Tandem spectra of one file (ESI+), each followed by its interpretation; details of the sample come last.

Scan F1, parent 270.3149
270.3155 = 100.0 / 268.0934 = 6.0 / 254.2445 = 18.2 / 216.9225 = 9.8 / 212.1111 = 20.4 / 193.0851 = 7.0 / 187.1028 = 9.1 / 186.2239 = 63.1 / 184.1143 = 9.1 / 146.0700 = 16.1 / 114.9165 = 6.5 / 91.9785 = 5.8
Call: Best ion formula, uncertain: C18H40N+. Much of the strong signal is not assigned to this ion. Eluted at 6.2 min.

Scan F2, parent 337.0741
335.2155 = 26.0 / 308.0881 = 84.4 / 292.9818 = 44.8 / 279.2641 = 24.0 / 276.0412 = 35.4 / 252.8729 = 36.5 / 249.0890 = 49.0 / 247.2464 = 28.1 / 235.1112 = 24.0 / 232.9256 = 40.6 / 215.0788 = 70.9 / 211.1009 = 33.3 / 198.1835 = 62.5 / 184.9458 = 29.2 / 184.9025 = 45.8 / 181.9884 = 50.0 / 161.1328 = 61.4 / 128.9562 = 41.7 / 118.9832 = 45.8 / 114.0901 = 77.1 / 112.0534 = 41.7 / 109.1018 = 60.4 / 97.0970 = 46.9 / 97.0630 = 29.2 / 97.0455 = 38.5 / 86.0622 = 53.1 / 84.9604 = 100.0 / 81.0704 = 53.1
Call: By mass alone: 109.1018 C8H13+, 81.0704 C6H9+. Eluted at 5.9 min.

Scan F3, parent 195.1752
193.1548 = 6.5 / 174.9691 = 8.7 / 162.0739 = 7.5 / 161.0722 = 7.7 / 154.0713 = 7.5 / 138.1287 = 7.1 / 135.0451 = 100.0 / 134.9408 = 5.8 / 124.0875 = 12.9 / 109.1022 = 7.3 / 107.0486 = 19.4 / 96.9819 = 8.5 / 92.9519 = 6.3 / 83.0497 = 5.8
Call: Ion formula C13H23O+; adduct and structure open. This scan alone may not settle the call. Much of the strong signal is not assigned to this ion. Eluted at 6.2 min.

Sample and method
MS platform: maXis
Study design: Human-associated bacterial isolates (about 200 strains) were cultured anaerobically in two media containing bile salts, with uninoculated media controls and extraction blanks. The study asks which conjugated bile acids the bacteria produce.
This injection: method: polar C18 reverse phase, positive ESI, maXis Q-ToF; run type: pooled QC
Data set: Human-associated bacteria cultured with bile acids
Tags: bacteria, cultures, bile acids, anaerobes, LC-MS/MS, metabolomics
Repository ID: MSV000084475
